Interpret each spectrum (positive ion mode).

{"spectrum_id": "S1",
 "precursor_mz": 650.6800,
 "peakList": [[650.6793,999,"precursor"],[295.2986,175,"C20H39O+"],[323.3298,138,"C22H43O+"],[632.6796,37],[267.2674,20,"C18H35O+"],[351.3614,17,"C24H47O+"],[632.6119,15],[594.5064,12],[328.3575,10,"C21H46NO+"],[95.0853,9,"C7H11+"],[338.3435,9],[264.2688,8,"C18H34N+"],[356.3886,7,"C23H50NO+"],[590.6285,7],[123.1165,6],[97.1009,5],[111.1161,5]]}
ID: Tentative composition C43H88NO2+. Confidence 0.68. Retention time: 4071 s.

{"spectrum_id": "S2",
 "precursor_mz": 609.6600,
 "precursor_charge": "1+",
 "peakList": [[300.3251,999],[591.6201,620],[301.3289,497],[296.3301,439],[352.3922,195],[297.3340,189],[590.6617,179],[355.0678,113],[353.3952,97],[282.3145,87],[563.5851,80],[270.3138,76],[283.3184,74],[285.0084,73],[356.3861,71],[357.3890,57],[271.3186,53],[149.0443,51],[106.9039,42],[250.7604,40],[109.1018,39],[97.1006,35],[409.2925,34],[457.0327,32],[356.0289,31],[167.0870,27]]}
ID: Likely inorganic or metal-containing ion. This scan alone may not settle the call. Confidence 0.77. Retention time: 4074 s.

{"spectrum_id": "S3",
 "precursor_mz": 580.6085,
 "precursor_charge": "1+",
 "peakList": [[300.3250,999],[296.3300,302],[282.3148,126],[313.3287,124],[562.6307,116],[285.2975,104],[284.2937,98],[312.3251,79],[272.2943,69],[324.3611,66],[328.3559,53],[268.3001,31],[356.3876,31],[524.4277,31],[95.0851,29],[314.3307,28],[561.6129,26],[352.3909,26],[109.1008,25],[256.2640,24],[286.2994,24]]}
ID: Likely inorganic or metal-containing ion. This scan alone may not settle the call. Confidence 0.74. Retention time: 4075 s.

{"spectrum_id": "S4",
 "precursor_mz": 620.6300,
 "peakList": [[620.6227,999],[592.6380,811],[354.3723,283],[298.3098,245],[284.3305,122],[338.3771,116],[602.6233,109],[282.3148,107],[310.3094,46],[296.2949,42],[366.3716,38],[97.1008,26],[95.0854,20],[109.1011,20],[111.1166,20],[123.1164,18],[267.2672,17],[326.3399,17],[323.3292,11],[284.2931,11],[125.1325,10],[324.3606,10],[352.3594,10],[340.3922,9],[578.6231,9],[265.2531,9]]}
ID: Likely inorganic or metal-containing ion. This scan alone may not settle the call. Confidence 0.77. Retention time: 4076 s.

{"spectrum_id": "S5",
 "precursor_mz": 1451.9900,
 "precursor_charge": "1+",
 "peakList": [[274.9684,999,"C3H10NaO9P2+"],[256.9575,179,"C3H8NaO8P2+"],[603.5321,177],[575.5003,176],[95.0852,136,"C7H11+"],[121.1007,117,"C9H13+"],[176.9917,109,"C3H7NaO5P+"],[97.1010,99,"C7H13+"],[135.1166,97,"C10H15+"],[109.1010,82,"C8H13+"],[265.2510,61],[149.1317,58,"C11H17+"],[195.0021,58,"C3H9NaO6P+"],[123.1163,48,"C9H15+"],[1297.7743,33],[93.0699,31],[351.9551,24],[1186.0696,23],[1384.0127,22],[340.8957,21],[1193.6630,20],[731.7545,20],[995.4332,20],[800.7512,19],[98.8981,19],[385.6843,18],[1256.3209,18],[159.1386,18],[866.1911,18],[974.2515,18],[708.6659,17],[251.1864,17],[431.9509,17],[511.6621,17],[713.9736,16],[203.7917,15]]}
ID: Likely formula C79H146O17P2 ([M+Na]+, ion C79H146NaO17P2+). Class: Glycerophospholipids. Confidence 0.76. Retention time: 4077 s.

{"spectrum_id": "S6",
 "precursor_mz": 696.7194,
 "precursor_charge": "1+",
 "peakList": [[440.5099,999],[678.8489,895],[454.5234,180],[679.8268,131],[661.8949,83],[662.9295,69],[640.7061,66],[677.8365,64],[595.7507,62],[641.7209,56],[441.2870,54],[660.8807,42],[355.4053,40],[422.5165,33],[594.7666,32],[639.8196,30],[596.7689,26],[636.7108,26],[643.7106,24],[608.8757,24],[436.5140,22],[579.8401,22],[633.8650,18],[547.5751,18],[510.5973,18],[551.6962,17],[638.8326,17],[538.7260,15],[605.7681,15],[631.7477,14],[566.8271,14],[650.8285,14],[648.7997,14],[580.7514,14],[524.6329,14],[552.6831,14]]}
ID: Likely inorganic or metal-containing ion. Confidence 0.65. Retention time: 4081 s.

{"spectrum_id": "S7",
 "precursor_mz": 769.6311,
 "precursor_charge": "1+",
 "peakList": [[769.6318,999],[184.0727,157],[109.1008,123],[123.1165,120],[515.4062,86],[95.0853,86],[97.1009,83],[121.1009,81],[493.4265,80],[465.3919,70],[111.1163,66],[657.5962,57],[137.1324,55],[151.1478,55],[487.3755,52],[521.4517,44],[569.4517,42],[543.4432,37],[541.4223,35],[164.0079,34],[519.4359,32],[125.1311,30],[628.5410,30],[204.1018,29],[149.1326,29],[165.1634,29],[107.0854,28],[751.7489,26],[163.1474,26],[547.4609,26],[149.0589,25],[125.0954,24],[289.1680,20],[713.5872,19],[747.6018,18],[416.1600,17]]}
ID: Low-mass fragments fit 165.1634 C12H21+, 163.1474 C12H19+, 151.1478 C11H19+, 149.1326 C11H17+, 137.1324 C10H17+, 123.1165 C9H15+, 121.1009 C9H13+, 111.1163 C8H15+, 109.1008 C8H13+, 107.0854 C8H11+, 97.1009 C7H13+, 95.0853 C7H11+. Retention time: 4083 s.

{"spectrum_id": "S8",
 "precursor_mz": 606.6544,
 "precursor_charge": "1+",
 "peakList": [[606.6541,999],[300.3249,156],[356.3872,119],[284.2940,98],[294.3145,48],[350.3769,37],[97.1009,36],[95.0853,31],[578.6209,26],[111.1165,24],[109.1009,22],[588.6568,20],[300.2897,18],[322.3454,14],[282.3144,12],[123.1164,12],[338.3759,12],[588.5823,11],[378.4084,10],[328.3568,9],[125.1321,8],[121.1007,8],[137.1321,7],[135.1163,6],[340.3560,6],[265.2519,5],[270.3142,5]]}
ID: Low-mass fragments fit 123.1164 C9H15+, 111.1165 C8H15+, 109.1009 C8H13+, 97.1009 C7H13+, 95.0853 C7H11+. Ranked ion formulas (unconfirmed): C41H84NO+ (score 0.26, explains 89%). Retention time: 4083 s.

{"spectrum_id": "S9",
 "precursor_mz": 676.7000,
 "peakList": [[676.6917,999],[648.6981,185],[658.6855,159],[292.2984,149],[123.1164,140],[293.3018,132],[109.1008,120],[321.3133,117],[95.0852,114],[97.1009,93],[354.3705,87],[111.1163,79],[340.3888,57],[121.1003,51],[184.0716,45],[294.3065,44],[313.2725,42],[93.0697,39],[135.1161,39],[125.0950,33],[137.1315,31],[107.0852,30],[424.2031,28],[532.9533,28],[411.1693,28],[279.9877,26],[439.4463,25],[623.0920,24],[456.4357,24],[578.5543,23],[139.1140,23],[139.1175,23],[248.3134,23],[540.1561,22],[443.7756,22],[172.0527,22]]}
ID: Low-mass fragments fit 137.1315 C10H17+, 135.1161 C10H15+, 123.1164 C9H15+, 121.1003 C9H13+, 111.1163 C8H15+, 109.1008 C8H13+, 107.0852 C8H11+, 97.1009 C7H13+, 95.0852 C7H11+, 93.0697 C7H9+. Retention time: 4087 s.

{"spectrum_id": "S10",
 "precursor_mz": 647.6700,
 "peakList": [[647.6711,999,"precursor"],[109.1009,327,"C8H13+"],[149.1320,207,"C11H17+"],[123.1165,193,"C9H15+"],[97.1010,151,"C7H13+"],[111.1165,144,"C8H15+"],[95.0853,129,"C7H11+"],[151.1475,104,"C11H19+"],[125.0957,102,"C8H13O+"],[191.1789,93,"C14H23+"],[125.1320,84,"C9H17+"],[629.6575,75,"C44H85O+ (loss of H2O)"],[121.1008,69,"C9H13+"],[137.1317,63,"C10H17+"],[167.1425,45,"C11H19O+"],[611.6486,43,"C44H83+ (loss of 2 H2O)"],[135.1168,43,"C10H15+"],[107.0852,38,"C8H11+"],[163.1479,36,"C12H19+"],[127.1108,35,"C8H15O+"],[115.0752,32,"C6H11O2+"],[155.1178,31],[165.1634,29,"C12H21+"],[177.1629,22,"C13H21+"],[264.2696,19],[265.2719,19],[99.0795,17,"C6H11O+"],[139.1112,17,"C9H15O+"],[193.1921,17],[205.1955,17,"C15H25+"],[153.1278,15,"C10H17O+"],[589.6256,13,"C41H81O+ (loss of C3H6O)"],[571.6227,13],[113.1318,13,"C8H17+"],[153.1356,13],[110.1045,13]]}
ID: Likely formula C44H86O2 ([M+H]+, ion C44H87O2+). Confidence 0.80. Retention time: 4090 s.

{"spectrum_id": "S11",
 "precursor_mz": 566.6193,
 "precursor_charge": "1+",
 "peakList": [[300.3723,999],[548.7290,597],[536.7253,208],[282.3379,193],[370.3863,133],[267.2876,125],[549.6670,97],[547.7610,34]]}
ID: Likely inorganic or metal-containing ion. This scan alone may not settle the call. Confidence 0.68. Retention time: 4092 s.

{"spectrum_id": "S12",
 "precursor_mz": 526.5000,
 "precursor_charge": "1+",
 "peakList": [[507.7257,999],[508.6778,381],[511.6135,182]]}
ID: Likely inorganic or metal-containing ion. Confidence 0.80. Retention time: 4095 s.

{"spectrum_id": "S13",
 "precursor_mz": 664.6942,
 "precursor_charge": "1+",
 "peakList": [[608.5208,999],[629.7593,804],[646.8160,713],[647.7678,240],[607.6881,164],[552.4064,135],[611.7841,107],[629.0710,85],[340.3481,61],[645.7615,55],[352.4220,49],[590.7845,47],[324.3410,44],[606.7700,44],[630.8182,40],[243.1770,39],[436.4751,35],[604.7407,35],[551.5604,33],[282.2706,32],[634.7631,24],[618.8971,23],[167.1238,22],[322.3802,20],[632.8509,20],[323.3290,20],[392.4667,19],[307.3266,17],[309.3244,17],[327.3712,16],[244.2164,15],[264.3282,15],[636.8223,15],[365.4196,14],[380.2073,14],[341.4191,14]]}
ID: Tentative composition C44H90NO2+. This scan alone may not settle the call. Some main peaks are unassigned, so the spectrum may be mixed. Retention time: 4099 s.

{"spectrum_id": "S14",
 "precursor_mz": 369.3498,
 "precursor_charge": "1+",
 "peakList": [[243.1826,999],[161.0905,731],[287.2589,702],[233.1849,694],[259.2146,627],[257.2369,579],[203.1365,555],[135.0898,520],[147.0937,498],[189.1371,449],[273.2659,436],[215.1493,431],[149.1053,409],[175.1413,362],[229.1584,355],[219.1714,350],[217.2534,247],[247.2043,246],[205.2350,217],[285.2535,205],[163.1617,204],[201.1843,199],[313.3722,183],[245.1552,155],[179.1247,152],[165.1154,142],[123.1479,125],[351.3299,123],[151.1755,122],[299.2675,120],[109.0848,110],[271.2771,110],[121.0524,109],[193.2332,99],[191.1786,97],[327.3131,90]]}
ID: Composition C27H45+; not identified further. This scan alone may not settle the call. Some main peaks are unassigned, so the spectrum may be mixed. Retention time: 4099 s.

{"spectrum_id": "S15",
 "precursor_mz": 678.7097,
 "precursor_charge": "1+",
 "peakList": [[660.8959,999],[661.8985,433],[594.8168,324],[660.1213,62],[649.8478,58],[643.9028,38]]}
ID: Likely inorganic or metal-containing ion. This scan alone may not settle the call. Confidence 0.76. Retention time: 4101 s.

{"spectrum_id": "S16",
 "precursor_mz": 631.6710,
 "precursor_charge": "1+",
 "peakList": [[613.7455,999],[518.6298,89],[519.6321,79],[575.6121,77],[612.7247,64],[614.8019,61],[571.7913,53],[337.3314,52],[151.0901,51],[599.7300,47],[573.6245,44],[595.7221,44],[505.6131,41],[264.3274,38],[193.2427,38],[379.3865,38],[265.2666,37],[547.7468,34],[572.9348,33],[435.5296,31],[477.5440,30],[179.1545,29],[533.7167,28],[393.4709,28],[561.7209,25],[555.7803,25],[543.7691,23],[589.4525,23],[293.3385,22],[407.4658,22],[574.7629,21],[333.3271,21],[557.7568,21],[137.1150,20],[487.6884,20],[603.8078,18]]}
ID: Likely inorganic or metal-containing ion. Confidence 0.65. Retention time: 4108 s.

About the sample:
Organism: Homo sapiens
Acquired on: LTQ Orbitrap Velos
Preparation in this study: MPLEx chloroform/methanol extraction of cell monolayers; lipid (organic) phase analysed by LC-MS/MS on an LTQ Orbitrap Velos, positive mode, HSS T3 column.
This injection: method: lipidomics LC-MS/MS positive mode, HSS T3 column, LTQ Orbitrap Velos; material: primary human airway epithelial cells; treatment: mock infection; time: 0 h
Dataset: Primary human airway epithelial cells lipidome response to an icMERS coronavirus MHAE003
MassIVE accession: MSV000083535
